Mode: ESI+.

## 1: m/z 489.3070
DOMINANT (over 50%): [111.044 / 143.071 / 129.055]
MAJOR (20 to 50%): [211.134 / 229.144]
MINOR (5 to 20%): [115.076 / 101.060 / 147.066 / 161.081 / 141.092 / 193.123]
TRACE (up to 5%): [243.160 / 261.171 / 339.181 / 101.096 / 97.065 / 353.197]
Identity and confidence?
C25H45O9+; most likely C25H44O9 as [M+H]+. No structure assigned. Observed at 3.8 min.
Possible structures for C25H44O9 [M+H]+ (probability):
  COC(=O)CCCCC(=O)OCCCCCCOC(=O)CCCCC(=O)OCCCCCCO (in silico), p=15%
  none of these, p=85%
Peaks:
  261.171 C13H25O5+
  243.160 C13H23O4+
  229.144 C12H21O4+
  211.134 C12H19O3+
  193.123 C12H17O2+
  161.081 C7H13O4+
  147.066 C6H11O4+
  143.071 C7H11O3+
  141.092 C8H13O2+
  129.055 C6H9O3+
  115.076 C6H11O2+
  111.044 C6H7O2+
  101.060 C5H9O2+

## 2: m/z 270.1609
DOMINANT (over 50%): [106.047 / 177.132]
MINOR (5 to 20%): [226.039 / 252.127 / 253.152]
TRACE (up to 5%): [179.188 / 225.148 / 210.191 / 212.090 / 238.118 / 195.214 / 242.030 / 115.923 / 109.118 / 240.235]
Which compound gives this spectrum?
Best ion formula, uncertain: C16H20N3O+. This scan alone may not settle the call. Much of the strong signal is not assigned to this ion. Observed at 3.6 min.

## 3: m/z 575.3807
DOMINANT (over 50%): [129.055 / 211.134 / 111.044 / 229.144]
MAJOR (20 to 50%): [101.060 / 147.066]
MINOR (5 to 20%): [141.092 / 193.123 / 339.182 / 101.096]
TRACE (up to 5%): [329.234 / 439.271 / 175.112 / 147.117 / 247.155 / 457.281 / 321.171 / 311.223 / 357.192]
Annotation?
Candidate ion formulas, none certain: C30H55O10+ 0.77. The first would be C30H54O10 as [M+H]+. If C30H55O10+: fragments: 229.144 C12H21O4+, 211.134 C12H19O3+, 193.123 C12H17O2+, 147.066 C6H11O4+, 141.092 C8H13O2+, 129.055 C6H9O3+, 111.044 C6H7O2+, 101.096 C6H13O+, 101.060 C5H9O2+. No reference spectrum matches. Observed at 3.8 min.

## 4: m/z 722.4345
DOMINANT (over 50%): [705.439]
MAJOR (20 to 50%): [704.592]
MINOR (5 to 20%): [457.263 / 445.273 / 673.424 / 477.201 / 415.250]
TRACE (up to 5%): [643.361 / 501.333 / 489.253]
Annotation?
The ion is C35H64NO14+. This scan alone may not settle the call. Much of the strong signal is not assigned to this ion. Observed at 3.7 min.

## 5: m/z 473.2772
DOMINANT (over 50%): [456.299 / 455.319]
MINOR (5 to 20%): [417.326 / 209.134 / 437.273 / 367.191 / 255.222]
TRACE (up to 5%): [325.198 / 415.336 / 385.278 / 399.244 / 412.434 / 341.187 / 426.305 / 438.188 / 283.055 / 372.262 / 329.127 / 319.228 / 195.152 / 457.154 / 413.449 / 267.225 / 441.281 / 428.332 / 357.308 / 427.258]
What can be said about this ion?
Best ion formula, uncertain: C25H37N4O5+. This ion alone may not settle the call. Much of the strong signal is not assigned to this ion. Observed at 3.5 min.

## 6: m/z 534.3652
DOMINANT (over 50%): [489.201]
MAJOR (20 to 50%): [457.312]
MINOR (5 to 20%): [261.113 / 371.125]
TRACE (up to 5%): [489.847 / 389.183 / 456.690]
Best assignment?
The ion is C27H52NO9+. This scan alone may not settle the call. Much of the strong signal is not assigned to this ion. Observed at 3.7 min.

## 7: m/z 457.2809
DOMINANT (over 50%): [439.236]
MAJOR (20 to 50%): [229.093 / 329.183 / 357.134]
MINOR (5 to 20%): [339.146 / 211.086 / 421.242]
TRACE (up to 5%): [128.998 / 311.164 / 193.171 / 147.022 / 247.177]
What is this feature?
Best ion formula, uncertain: C24H41O8+. This scan alone may not settle the call. Much of the strong signal is not assigned to this ion. Observed at 3.8 min.

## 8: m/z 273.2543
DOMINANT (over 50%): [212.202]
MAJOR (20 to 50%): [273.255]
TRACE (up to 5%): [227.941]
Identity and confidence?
Best ion formula, uncertain: C15H33N2O2+. Observed at 3.8 min.
Peaks:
  273.255 precursor
  212.202 C13H26NO+ (C2H7NO lost)

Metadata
Sample origin: Homo sapiens
MS platform: LTQ Orbitrap Velos
Study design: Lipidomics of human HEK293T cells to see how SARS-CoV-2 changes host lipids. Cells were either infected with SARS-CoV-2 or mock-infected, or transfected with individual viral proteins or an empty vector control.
Material: cells
Strain: HEK293T-ACE2
Time: 24 h
Treatment: SARS-CoV-2 infection (USA-WA1/2020)
Data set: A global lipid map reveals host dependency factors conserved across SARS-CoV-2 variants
